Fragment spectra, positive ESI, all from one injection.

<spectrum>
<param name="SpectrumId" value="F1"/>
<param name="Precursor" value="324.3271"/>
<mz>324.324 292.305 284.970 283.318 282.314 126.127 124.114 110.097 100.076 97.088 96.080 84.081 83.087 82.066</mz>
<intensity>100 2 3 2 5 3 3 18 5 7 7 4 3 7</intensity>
<ann>"precursor" "" "" "" "C19H40N+ (C2H2O lost)" "C8H16N+" "" "C7H12N+" "C5H10NO+" "" "C6H10N+" "C5H10N+" "" "C5H8N+"</ann>
</spectrum>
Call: Tentative composition C21H42NO+. A better scan would help confirm this. Elutes at 11.3 min.

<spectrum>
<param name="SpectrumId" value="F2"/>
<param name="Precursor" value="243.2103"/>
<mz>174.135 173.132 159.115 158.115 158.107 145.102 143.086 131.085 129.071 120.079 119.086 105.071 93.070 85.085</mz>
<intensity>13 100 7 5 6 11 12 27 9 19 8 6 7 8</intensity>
<ann>"" "C13H17+ (C5H10 lost)" "" "" "" "C11H13+ (C7H14 lost)" "C11H11+" "C10H11+" "C10H9+" "" "C9H11+" "C8H9+" "C7H9+" ""</ann>
</spectrum>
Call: Tentative composition C18H27+. Elutes at 11.3 min.

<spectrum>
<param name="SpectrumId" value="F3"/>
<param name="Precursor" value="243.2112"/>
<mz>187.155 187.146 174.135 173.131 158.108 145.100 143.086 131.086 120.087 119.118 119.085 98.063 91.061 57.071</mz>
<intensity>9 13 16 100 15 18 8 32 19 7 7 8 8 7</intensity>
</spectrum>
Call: Tentative composition C18H27+. A better scan would help confirm this. Elutes at 11.3 min.

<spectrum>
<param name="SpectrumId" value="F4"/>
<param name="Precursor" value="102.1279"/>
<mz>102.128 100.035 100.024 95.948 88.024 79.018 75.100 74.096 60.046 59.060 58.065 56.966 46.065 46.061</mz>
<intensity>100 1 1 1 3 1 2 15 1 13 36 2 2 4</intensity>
<ann>"precursor" "" "" "" "" "" "" "C4H12N+ (C2H4 lost)" "" "" "C3H8N+ (C3H8 lost)" "" "C2H8N+ (C4H8 lost)" ""</ann>
</spectrum>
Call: [M+H]+ of C6H15N; best candidate, uncertain: Triethylamine, CCN(CC)CC. Likely class: Organonitrogen compounds. A better scan would help confirm this. Elutes at 10.9 min.
Ranked candidates for C6H15N [M+H]+: Triethylamine, CCN(CC)CC, p=63%; not listed, p=37%

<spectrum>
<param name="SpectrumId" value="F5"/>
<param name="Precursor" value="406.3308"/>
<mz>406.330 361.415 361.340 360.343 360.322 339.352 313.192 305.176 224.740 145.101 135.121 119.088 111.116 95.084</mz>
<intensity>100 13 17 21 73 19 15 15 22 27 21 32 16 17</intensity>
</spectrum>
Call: Ion formula C23H45NNaO3+; adduct and structure open. This ion alone may not settle the call. Elutes at 11.4 min.

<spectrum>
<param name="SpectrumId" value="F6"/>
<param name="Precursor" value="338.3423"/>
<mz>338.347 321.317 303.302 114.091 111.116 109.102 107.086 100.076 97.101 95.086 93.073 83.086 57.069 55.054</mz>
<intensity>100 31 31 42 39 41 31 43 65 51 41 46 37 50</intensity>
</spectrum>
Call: Neutral losses: NH3 to 321.317. Formula candidates: C22H44NO+, score 0.69. If right, neutral C22H43NO, [M+H]+. Assuming C22H44NO+: fragments: 114.091 C6H12NO+, 111.116 C8H15+, 109.102 C8H13+, 107.086 C8H11+, 100.076 C5H10NO+, 97.101 C7H13+, 95.086 C7H11+, 83.086 C6H11+, 57.069 C4H9+, 55.054 C4H7+. Elutes at 11.0 min.

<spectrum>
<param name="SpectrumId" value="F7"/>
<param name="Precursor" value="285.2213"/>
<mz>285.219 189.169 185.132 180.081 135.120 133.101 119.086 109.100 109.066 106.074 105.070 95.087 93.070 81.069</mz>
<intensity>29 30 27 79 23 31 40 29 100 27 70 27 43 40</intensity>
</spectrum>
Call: Tentative composition C20H29O+. Elutes at 10.8 min.

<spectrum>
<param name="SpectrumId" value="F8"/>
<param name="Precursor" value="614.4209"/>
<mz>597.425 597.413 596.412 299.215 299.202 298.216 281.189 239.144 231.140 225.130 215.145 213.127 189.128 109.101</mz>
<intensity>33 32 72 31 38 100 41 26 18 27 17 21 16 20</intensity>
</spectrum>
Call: Neutral losses: H2O to 596.412. By mass alone: 109.101 C8H13+. Elutes at 11.3 min.

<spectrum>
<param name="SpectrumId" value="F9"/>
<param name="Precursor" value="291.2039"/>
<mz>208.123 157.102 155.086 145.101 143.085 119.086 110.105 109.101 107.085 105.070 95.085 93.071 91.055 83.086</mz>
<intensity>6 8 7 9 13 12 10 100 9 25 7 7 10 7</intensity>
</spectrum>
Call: By mass alone: 109.101 C8H13+, 107.085 C8H11+, 83.086 C6H11+. Elutes at 10.8 min.

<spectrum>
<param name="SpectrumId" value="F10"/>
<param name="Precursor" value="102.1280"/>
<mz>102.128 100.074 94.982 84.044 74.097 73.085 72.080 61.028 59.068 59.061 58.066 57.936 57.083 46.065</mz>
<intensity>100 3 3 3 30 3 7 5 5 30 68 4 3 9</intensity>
<ann>"precursor" "" "" "" "C4H12N+ (C2H4 lost)" "" "C4H10N+ (C2H6 lost)" "" "" "" "C3H8N+ (C3H8 lost)" "" "" "C2H8N+ (C4H8 lost)"</ann>
</spectrum>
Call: [M+H]+ of C6H15N; best candidate, uncertain: Triethylamine, CCN(CC)CC. A better scan would help confirm this. Elutes at 10.8 min.
Ranked candidates for C6H15N [M+H]+: Triethylamine, CCN(CC)CC, p=63%; not listed, p=37%

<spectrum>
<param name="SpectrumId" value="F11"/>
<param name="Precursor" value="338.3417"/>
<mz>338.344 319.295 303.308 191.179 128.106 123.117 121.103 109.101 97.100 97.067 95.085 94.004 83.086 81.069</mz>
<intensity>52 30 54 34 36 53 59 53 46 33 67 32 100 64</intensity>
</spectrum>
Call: Formula candidates: C22H44NO+, score 0.62. If right, neutral C22H43NO, [M+H]+. Assuming C22H44NO+: main product ions: 123.117 C9H15+, 109.101 C8H13+, 95.085 C7H11+, 83.086 C6H11+, 81.069 C6H9+. Elutes at 11.2 min.

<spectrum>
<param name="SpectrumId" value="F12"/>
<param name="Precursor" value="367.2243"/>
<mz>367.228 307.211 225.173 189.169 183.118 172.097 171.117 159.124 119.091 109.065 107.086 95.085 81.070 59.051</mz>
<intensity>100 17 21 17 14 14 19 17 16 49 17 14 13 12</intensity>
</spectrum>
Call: By mass alone: 172.097 C8H14NO3+, 171.117 C13H15+, 107.086 C8H11+, 95.085 C7H11+, 81.070 C6H9+. Elutes at 10.8 min.

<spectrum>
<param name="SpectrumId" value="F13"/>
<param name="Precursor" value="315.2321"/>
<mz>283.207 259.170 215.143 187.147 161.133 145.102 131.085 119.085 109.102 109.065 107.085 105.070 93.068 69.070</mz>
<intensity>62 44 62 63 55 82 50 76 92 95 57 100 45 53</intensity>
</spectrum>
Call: Ion formula C21H31O2+; adduct and structure open. Elutes at 10.9 min.

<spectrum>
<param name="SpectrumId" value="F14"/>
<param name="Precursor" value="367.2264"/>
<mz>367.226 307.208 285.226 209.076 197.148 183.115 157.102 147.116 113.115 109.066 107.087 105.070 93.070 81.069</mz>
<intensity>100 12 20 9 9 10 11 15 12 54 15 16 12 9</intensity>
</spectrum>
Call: Tentative composition C24H31O3+. Elutes at 10.8 min.

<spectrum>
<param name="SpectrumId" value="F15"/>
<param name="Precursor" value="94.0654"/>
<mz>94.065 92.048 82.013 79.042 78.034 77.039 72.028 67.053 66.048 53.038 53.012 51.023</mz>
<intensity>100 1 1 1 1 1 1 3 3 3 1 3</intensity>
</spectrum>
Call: Ion formula C6H8N+; adduct and structure open. A better scan would help confirm this. Elutes at 11.1 min.

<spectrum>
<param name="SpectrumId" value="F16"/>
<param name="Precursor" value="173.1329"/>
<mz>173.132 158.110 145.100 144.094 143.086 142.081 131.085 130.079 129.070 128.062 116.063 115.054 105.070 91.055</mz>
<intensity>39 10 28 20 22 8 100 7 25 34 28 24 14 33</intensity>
<ann>"precursor" "" "C11H13+ (C2H4 lost)" "C11H12+•" "C11H11+ (C2H6 lost)" "" "C10H11+ (C3H6 lost)" "" "C10H9+ (C3H8 lost)" "" "C9H8+•" "C9H7+ (C4H10 lost)" "C8H9+ (C5H8 lost)" "C7H7+ (C6H10 lost)"</ann>
</spectrum>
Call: Tentative composition C13H17+. Elutes at 11.2 min.
Ranked candidates for C13H16 [M+H]+: 1,1,6-Trimethyl-1,2-dihydronaphthalene, Cc1ccc2c(c1)C=CCC2(C)C, p=23%; 1,1,5-trimethyl-1,2-dihydronaphthalene, Cc1cccc2c1C=CCC2(C)C, p=4%; not listed, p=73%

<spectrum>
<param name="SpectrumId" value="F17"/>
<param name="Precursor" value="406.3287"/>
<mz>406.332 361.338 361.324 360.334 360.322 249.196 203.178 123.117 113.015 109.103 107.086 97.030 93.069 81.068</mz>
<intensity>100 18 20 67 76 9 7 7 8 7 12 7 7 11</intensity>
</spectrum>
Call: Tentative composition C25H44NO3+. A better scan would help confirm this. Elutes at 11.1 min.

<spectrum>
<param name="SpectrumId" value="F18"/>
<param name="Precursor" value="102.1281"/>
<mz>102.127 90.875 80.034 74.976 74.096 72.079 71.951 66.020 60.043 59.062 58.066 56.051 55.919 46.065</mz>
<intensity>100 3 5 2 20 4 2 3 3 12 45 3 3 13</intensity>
<ann>"precursor" "" "" "" "C4H12N+ (C2H4 lost)" "" "" "" "" "" "C3H8N+ (C3H8 lost)" "" "" "C2H8N+ (C4H8 lost)"</ann>
</spectrum>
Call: [M+H]+ of C6H15N; best candidate, uncertain: Triethylamine, CCN(CC)CC. A better scan would help confirm this. Elutes at 11.2 min.
Ranked candidates for C6H15N [M+H]+: Triethylamine, CCN(CC)CC, p=60%; not listed, p=40%

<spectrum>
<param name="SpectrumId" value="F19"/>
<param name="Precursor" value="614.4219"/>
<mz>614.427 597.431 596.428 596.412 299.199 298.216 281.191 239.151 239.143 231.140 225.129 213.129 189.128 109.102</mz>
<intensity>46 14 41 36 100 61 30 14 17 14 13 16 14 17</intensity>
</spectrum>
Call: Neutral losses: H2O to 596.412. By mass alone: 109.102 C8H13+. Elutes at 11.2 min.

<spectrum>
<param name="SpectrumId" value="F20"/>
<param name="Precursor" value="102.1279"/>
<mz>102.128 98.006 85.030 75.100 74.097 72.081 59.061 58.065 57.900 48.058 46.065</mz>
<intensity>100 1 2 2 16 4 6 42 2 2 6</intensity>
<ann>"precursor" "" "" "" "C4H12N+ (C2H4 lost)" "C4H10N+ (C2H6 lost)" "" "C3H8N+ (C3H8 lost)" "" "" "C2H8N+ (C4H8 lost)"</ann>
</spectrum>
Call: [M+H]+ of C6H15N, probably Triethylamine, CCN(CC)CC. Elutes at 11.3 min.
Ranked candidates for C6H15N [M+H]+: Triethylamine, CCN(CC)CC, p=82%; not listed, p=18%

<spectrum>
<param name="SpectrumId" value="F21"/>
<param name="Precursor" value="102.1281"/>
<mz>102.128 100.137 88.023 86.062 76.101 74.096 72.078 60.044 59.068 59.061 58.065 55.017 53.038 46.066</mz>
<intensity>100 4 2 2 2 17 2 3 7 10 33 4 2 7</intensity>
<ann>"precursor" "" "" "" "" "C4H12N+ (C2H4 lost)" "" "" "" "" "C3H8N+ (C3H8 lost)" "" "" "C2H8N+ (C4H8 lost)"</ann>
</spectrum>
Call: [M+H]+ of C6H15N; best candidate, uncertain: Triethylamine, CCN(CC)CC. A better scan would help confirm this. Elutes at 11.1 min.
Ranked candidates for C6H15N [M+H]+: Triethylamine, CCN(CC)CC, p=61%; not listed, p=39%

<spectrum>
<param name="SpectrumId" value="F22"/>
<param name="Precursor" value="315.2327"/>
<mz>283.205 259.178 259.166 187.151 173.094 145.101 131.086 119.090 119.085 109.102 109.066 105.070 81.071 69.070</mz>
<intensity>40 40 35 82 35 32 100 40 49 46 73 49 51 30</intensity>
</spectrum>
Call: Ion formula C21H31O2+; adduct and structure open. Elutes at 10.9 min.

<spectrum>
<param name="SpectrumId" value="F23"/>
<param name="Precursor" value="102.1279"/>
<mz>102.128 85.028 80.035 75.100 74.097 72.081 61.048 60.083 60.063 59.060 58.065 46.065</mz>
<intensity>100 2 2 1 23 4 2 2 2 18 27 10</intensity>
<ann>"precursor" "" "" "" "C4H12N+ (C2H4 lost)" "C4H10N+ (C2H6 lost)" "" "" "" "" "C3H8N+ (C3H8 lost)" "C2H8N+ (C4H8 lost)"</ann>
</spectrum>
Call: [M+H]+ of C6H15N, probably Triethylamine, CCN(CC)CC. Elutes at 11.3 min.
Ranked candidates for C6H15N [M+H]+: Triethylamine, CCN(CC)CC, p=82%; not listed, p=18%

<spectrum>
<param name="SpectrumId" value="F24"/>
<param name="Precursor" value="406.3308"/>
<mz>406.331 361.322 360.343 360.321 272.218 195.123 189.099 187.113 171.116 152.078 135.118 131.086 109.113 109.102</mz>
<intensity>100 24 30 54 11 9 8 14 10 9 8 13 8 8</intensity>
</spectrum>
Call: By mass alone: 171.116 C13H15+, 131.086 C10H11+. Elutes at 11.2 min.

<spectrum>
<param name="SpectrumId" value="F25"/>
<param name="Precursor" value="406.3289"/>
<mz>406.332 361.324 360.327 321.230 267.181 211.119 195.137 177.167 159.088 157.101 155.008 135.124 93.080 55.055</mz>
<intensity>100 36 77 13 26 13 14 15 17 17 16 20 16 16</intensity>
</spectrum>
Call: Tentative composition C25H44NO3+. A better scan would help confirm this. Elutes at 11.3 min.

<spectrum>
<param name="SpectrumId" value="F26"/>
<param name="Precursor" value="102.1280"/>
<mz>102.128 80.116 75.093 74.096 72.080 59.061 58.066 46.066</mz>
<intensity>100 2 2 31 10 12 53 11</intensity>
<ann>"precursor" "" "" "C4H12N+ (C2H4 lost)" "" "" "C3H8N+ (C3H8 lost)" "C2H8N+ (C4H8 lost)"</ann>
</spectrum>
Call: [M+H]+ of C6H15N, probably Triethylamine, CCN(CC)CC. Likely class: Organonitrogen compounds. Elutes at 11.1 min.
Ranked candidates for C6H15N [M+H]+: Triethylamine, CCN(CC)CC, p=82%; not listed, p=18%

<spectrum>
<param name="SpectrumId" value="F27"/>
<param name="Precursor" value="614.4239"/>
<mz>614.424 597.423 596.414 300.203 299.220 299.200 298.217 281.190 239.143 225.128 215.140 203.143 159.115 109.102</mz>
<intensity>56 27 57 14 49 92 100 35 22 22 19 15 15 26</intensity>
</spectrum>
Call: Neutral losses: H2O to 596.414. By mass alone: 109.102 C8H13+. Elutes at 11.2 min.

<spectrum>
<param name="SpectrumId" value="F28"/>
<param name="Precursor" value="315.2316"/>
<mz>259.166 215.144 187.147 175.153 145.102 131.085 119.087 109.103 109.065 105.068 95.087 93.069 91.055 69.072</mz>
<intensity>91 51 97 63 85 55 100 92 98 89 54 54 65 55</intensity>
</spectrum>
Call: By mass alone: 131.085 C10H11+, 109.065 C7H9O+, 93.069 C7H9+, 91.055 C7H7+. Elutes at 10.9 min.

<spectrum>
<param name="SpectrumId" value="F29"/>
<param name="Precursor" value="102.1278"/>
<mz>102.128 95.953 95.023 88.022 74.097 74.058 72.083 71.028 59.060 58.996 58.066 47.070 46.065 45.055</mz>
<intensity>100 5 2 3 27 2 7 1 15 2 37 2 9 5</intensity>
<ann>"precursor" "" "" "" "C4H12N+ (C2H4 lost)" "" "" "" "" "" "C3H8N+ (C3H8 lost)" "" "C2H8N+ (C4H8 lost)" ""</ann>
</spectrum>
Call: [M+H]+ of C6H15N; best candidate, uncertain: Triethylamine, CCN(CC)CC. A better scan would help confirm this. Elutes at 10.9 min.
Ranked candidates for C6H15N [M+H]+: Triethylamine, CCN(CC)CC, p=63%; not listed, p=37%

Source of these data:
Species: Dictyotales
Acquired on: UHPLC-ESI-MS qTof
Preparation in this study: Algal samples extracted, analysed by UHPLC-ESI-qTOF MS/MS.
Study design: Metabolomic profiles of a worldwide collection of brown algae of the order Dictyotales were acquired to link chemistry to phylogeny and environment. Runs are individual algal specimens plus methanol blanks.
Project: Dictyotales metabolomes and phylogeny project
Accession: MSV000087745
